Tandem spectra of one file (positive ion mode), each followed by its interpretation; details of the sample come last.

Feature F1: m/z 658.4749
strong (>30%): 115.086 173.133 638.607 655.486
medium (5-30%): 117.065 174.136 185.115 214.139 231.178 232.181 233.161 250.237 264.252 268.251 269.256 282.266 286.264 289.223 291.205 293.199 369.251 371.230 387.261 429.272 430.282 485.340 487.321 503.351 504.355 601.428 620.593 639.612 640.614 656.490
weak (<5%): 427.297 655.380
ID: Low-mass fragments fit 173.133 C13H17+, 115.086 C5H11N2O+. It comes off at 7.4 min.

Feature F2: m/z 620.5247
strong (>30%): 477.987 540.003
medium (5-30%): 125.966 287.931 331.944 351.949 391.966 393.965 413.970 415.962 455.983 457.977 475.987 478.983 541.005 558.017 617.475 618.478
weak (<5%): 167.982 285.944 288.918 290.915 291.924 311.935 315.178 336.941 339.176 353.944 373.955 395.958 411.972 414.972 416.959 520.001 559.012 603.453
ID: Likely inorganic or metal-containing ion. (p = 0.80). It comes off at 7.4 min.

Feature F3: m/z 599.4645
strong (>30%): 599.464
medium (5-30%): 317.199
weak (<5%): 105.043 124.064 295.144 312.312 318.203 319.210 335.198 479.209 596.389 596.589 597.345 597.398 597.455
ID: Tentative formulas, best first: C33H63N2O7+ (score 0.09, explains 45%). It comes off at 7.7 min.

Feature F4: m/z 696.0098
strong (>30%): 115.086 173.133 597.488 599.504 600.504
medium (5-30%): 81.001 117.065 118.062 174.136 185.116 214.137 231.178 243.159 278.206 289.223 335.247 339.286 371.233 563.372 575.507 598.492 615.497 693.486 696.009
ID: Low-mass fragments fit 173.133 C13H17+, 117.065 C4H9N2O2+. It comes off at 7.6 min.

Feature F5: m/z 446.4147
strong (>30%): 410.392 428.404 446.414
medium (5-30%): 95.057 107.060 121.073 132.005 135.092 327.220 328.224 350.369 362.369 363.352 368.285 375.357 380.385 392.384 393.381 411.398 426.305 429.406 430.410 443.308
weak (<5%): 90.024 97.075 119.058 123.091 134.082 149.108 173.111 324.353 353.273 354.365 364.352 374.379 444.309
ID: Losses from the precursor: H2O to 428.404, 2 H2O to 410.392. Low-mass fragments fit 135.092 C8H11N2+, 107.060 C6H7N2+. It comes off at 6.1 min.

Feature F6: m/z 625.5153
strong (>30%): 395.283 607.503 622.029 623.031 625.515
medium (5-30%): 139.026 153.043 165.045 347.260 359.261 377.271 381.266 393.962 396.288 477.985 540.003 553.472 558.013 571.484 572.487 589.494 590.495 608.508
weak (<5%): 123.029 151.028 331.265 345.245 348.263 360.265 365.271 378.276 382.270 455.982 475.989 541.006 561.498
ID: Losses from the precursor: H2O to 607.503, 2 H2O to 589.494, 3 H2O to 571.484. It comes off at 6.9 min.

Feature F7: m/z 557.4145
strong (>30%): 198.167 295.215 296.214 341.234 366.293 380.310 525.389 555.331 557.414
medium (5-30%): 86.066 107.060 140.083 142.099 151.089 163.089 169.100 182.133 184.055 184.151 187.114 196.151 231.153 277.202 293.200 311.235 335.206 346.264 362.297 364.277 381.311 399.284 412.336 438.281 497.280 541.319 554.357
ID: Losses from the precursor: CH4O to 525.389. Low-mass fragments fit 107.060 C6H7N2+. It comes off at 4.5 min.

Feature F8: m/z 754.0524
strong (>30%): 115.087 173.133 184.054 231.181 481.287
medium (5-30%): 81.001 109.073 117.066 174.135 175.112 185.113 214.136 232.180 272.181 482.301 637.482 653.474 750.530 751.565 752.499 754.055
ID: Low-mass fragments fit 173.133 C13H17+, 115.087 C5H11N2O+. It comes off at 7.9 min.

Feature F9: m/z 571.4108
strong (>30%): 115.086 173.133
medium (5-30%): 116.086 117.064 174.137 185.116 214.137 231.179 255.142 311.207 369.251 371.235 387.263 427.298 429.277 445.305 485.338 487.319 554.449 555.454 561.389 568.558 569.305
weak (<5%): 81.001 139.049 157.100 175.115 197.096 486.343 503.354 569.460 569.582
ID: Low-mass fragments fit 173.133 C13H17+, 115.086 C5H11N2O+. Tentative formulas, best first: C34H55N2O5+ (score 0.24, explains 64%). It comes off at 6.9 min.

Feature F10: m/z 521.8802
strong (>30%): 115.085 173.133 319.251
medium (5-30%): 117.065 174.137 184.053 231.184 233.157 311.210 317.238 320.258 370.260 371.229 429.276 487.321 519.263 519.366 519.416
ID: Low-mass fragments fit 173.133 C13H17+, 117.065 C4H9N2O2+. It comes off at 6.7 min.

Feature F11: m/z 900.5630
strong (>30%): 290.028 326.049 900.562 [precursor]
medium (5-30%): 163.988 205.999 [C9H5NO3P+] 228.068 308.039 327.055 575.501 [C37H67O4+] 597.486 601.516 [C39H69O4+] 602.524 [C35H73NO4P+] 695.469 696.475 864.543
weak (<5%): 120.940 192.043 216.905 226.934 242.005 291.032 328.056 576.506 598.482 599.504 644.329 717.439 738.503 763.425 780.510 866.538 882.549 [C47H81NO12P+] 883.552 897.780
ID: Tentative composition C47H83NO13P+. The call may need more than this one scan. (p = 0.60). It comes off at 9.1 min.

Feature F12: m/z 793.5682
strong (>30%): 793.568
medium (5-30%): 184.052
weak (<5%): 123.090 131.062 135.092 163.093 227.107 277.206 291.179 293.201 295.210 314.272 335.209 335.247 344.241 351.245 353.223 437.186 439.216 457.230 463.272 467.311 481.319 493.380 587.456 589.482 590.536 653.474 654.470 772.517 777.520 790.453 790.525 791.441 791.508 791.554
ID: Low-mass fragments fit 135.092 C8H11N2+. It comes off at 6.1 min.

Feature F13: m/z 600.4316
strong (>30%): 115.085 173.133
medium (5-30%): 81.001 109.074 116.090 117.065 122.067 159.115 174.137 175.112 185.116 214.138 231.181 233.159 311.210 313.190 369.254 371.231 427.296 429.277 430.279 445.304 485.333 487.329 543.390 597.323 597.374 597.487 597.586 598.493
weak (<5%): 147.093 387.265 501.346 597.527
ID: Low-mass fragments fit 173.133 C13H17+, 117.065 C4H9N2O2+. It comes off at 7.1 min.

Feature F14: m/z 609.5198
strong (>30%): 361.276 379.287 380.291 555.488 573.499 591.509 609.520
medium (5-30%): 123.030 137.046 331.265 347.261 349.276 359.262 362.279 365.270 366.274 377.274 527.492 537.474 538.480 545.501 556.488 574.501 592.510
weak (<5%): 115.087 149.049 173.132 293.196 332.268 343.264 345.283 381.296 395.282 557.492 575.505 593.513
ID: Losses from the precursor: H2O to 591.509, 2 H2O to 573.499, 3 H2O to 555.488. It comes off at 7.0 min.

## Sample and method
Source: Ramaria sandaracina var. sandaracina
MS platform: impact HD
This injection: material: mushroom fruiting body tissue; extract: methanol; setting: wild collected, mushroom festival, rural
Data set: Mount Pisgah Mushrooms 2019 Samples
